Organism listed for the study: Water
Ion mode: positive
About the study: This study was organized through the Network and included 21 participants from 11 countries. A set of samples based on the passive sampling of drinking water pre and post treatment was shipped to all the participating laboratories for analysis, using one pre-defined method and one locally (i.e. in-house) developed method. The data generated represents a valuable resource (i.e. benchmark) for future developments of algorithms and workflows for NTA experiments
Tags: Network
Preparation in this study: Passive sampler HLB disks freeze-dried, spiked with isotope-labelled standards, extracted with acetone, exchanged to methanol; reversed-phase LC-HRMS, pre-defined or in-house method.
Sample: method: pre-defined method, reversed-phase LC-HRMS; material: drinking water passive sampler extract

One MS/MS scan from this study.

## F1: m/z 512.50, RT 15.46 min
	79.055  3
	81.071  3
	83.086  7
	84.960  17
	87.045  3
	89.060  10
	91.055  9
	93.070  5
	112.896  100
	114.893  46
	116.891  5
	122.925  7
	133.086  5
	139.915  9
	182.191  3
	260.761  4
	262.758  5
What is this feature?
Likely inorganic or metal-containing ion. A better scan would help confirm this.
